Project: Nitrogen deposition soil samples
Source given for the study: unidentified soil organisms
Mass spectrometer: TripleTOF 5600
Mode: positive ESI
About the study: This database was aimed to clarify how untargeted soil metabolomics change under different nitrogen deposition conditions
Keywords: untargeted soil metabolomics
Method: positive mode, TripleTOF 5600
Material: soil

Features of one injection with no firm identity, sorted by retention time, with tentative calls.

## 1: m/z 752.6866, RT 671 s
strong (>30%): 752.684 [C45H90N3O5+ precursor] 735.666 [C45H87N2O5+ loss of NH3] 717.652 [C45H85N2O4+ loss of H2O + NH3] 495.408 [C30H55O5+]
medium (5-30%): 735.638 734.671 442.405 425.377 [C25H49N2O3+] 407.362 [C25H47N2O2+] 341.026 293.284 [C20H37O+] 221.086 185.127 115.087 [C5H11N2O+]
-> Ion formula probably C45H90N3O5+.
Ranked candidates for C45H86N2O5 [M+NH4]+: CCCCCCCCC=CCCCCCCCCCC(=O)OC(CCCCCCCCCCC)CCCCCCCC(=O)NC(CCCN)C(=O)O 21%; CCCCCCCCC=CCCCCCCCCCC(=O)OC(CCCCCCCCCCCCCCCCC)CC(=O)NC(CCCN)C(=O)O (in silico) 4%; other 75%

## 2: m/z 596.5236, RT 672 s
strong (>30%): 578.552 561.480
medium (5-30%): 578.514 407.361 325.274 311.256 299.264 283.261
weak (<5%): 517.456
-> Ion formula probably C36H70NO5+. A better scan would help confirm this.

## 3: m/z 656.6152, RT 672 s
strong (>30%): 639.591 [C40H79O5+ loss of NH3] 339.325 [C22H43O2+] 283.264 [C18H35O2+] 265.256
medium (5-30%): 639.563 638.582 621.574 621.491 401.342 384.323 358.309 [C24H40NO+] 247.239 167.141 95.084
-> Likely formula C40H78O5 ([M+NH4]+, ion C40H82NO5+). A better scan would help confirm this.

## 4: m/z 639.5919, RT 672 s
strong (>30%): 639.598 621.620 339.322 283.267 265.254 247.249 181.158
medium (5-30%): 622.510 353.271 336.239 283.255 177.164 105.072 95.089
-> Ion formula probably C40H79O5+. A better scan would help confirm this.

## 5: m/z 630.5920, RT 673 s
strong (>30%): 613.568 [C40H73N2O2+ loss of NH3] 358.314
medium (5-30%): 375.337 [C24H43N2O+] 105.070 [C8H9+]
weak (<5%): 613.457
-> Ion formula probably C40H76N3O2+.

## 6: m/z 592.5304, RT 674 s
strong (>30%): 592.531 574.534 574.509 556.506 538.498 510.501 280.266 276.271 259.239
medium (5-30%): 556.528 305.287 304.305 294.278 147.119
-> The ion is C37H70NO4+. A better scan would help confirm this.

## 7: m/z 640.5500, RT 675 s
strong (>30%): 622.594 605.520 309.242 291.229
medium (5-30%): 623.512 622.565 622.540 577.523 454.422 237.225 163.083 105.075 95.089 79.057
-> Ion formula probably C38H74NO6+.

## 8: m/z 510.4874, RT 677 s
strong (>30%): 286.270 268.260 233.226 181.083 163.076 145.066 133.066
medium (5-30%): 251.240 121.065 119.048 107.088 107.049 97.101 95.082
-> The ion is C32H64NO3+. A better scan would help confirm this.

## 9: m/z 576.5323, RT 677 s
strong (>30%): 576.532 [C37H70NO3+ precursor] 558.543 290.284 [C20H36N+]
medium (5-30%): 559.252 558.521 [C37H68NO2+ loss of H2O] 558.503 [C37H66O3+•] 334.239 286.272 273.263 247.237 73.033
-> Tentatively the lipid Cer 37:3;O2 (C37H69NO3, [M+H]+). A better scan would help confirm this.

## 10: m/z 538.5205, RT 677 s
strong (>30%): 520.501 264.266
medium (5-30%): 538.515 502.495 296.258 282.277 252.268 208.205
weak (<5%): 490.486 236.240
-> The ion is C34H68NO3+. A better scan would help confirm this.

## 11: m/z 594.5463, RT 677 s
strong (>30%): 576.532 [C37H70NO3+ loss of H2O] 558.520 290.284 [C20H36N+]
medium (5-30%): 546.501 382.329 286.280 273.259 [C20H33+] 261.261
weak (<5%): 594.541 [C37H72NO4+ precursor] 352.323 [C22H42NO2+] 147.118 [C11H15+]
-> Likely the lipid Cer 37:2;O3 (C37H71NO4, [M+H]+).

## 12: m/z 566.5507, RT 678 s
strong (>30%): 566.554 [C36H72NO3+ precursor] 548.538 [C36H70NO2+ loss of H2O]
medium (5-30%): 298.308 280.297
-> Likely formula C36H71NO3 ([M+H]+, ion C36H72NO3+). A better scan would help confirm this.

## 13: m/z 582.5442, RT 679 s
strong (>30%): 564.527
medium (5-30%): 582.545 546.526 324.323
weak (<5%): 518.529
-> Ion formula probably C36H72NO4+. This ion alone may not settle the call.

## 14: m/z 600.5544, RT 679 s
strong (>30%): 600.557 [C36H74NO5+ precursor] 582.543 [C36H72NO4+ loss of H2O]
medium (5-30%): 582.603 582.575 564.567 564.540 409.391 409.371 350.239 311.260 309.281 [C20H37O2+] 296.292 282.276 278.285 [C19H36N+]
-> Tentatively the lipid Cer 36:0;O4 (C36H73NO5, [M+H]+).

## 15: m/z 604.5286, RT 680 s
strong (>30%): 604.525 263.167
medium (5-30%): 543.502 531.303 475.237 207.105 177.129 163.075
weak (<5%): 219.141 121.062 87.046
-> Candidate ion formulas, none certain: C38H70NO4+, score 0.39.

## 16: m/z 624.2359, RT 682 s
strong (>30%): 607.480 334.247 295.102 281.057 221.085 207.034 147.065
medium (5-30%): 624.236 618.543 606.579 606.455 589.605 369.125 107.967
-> Reads as siloxane background ion.

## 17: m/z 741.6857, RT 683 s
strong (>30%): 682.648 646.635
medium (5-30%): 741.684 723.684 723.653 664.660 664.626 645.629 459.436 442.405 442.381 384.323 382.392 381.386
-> Candidate ion formulas, none certain: C48H89N2O3+, score 0.66. Under C48H89N2O3+: peaks explained: 682.648 C46H84NO2+, 664.660 C43H86NO3+, 645.629 C42H81N2O2+, 442.405 C30H52NO+, 381.386 C24H49N2O+.

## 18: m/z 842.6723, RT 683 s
strong (>30%): 680.615 [C42H82NO5+] 662.611 [C42H80NO4+]
medium (5-30%): 842.671 [C48H92NO10+ precursor] 646.639 644.613 [C46H78N+] 581.498 158.155 [C9H20NO+]
weak (<5%): 825.638
-> Tentatively the lipid HexCer 42:2;O4 (C48H91NO10, [M+H]+).

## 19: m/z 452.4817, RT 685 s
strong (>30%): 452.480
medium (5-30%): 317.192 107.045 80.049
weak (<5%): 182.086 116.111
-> Candidate ion formulas, none certain: C30H62NO+, score 0.36.

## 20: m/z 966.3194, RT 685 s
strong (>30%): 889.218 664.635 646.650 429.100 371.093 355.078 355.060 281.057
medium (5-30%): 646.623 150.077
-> Reads as siloxane background ion. A better scan would help confirm this.

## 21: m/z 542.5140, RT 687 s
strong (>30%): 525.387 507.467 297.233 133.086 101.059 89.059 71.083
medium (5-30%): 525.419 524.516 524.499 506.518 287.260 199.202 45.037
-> Ion formula probably C33H68NO4+.

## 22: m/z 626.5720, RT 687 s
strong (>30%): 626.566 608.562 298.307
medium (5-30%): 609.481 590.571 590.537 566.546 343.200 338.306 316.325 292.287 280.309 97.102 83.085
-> Neutral losses: H2O to 608.562. Small ions: 97.102 C7H13+, 83.085 C6H11+.

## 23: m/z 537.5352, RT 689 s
strong (>30%): 537.535 [C34H69N2O2+ precursor] 282.279 [C18H36NO+] 281.294 [C18H37N2+]
medium (5-30%): 505.083 299.304 [C18H39N2O+] 282.053 281.051 147.064
weak (<5%): 283.051
-> Likely N-[2-(hexadecanoylamino)ethyl]hexadecanamide, CCCCCCCCCCCCCCCC(=O)NCCNC(=O)CCCCCCCCCCCCCCC or a close isomer (C34H68N2O2, [M+H]+). Likely class: Fatty Acyls.
Ranked candidates for C34H68N2O2 [M+H]+: N-[2-(hexadecanoylamino)ethyl]hexadecanamide, CCCCCCCCCCCCCCCC(=O)NCCNC(=O)CCCCCCCCCCCCCCC 71%; 2-hexyl-N-[2-(2-hexyldecanoylamino)ethyl]decanamide, CCCCCCCCC(CCCCCC)C(=O)NCCNC(=O)C(CCCCCC)CCCCCCCC 4%; other 25%

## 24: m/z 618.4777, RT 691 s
strong (>30%): 618.472 [C34H68NO6S+ precursor] 600.470 [C34H66NO5S+ loss of H2O] 334.240
medium (5-30%): 601.338 601.310 600.514 573.397 522.500 401.206 352.248 256.283 256.259 201.115 [C13H15NO+•] 129.054 [C6H9O3+]
-> Ion formula probably C34H68NO6S+. Likely class: Fatty Acyls.

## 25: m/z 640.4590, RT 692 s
strong (>30%): 640.456 [C34H67NNaO6S+ precursor]
medium (5-30%): 622.603 622.452 [C34H65NNaO5S+ loss of H2O] 542.482 [C32H64NO5+ loss of C2H3NaOS] 374.236 356.227 [C19H34NO3S+] 339.196 306.244 [C19H32NO2+]
weak (<5%): 605.501 604.552 558.477 [C32H64NO6+ loss of C2H3NaS] 523.524 358.325 326.302
-> Ion formula probably C34H67NNaO6S+. This ion alone may not settle the call.

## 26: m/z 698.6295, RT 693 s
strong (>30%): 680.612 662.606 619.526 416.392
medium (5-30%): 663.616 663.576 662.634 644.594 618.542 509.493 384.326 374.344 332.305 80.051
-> Ion formula probably C42H84NO6+. A better scan would help confirm this.

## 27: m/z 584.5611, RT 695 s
strong (>30%): 584.560 [C36H74NO4+ precursor] 566.549 [C36H72NO3+ loss of H2O]
medium (5-30%): 549.481 548.534 409.382 318.300 [C18H40NO3+] 313.275 [C19H37O3+] 311.254 300.301 285.253 282.280 [C18H36NO+] 264.265
weak (<5%): 549.501 284.295 [C18H38NO+]
-> Likely formula C36H73NO4 ([M+H]+, ion C36H74NO4+). A better scan would help confirm this.

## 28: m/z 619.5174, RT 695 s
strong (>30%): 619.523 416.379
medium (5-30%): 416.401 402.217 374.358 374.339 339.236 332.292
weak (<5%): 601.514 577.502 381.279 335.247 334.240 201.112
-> The ion is C41H67N2O2+. A better scan would help confirm this.

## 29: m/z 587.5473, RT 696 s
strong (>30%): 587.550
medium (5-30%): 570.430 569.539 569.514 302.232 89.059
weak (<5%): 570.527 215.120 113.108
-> Neutral losses: H2O to 569.539. Candidate ion formulas, none certain: C38H71N2O2+, score 0.61. If right, neutral C38H70N2O2, [M+H]+. Under C38H71N2O2+: assigned ions: 570.527 C38H68NO2+, 569.539 C38H69N2O+, 113.108 C6H13N2+.
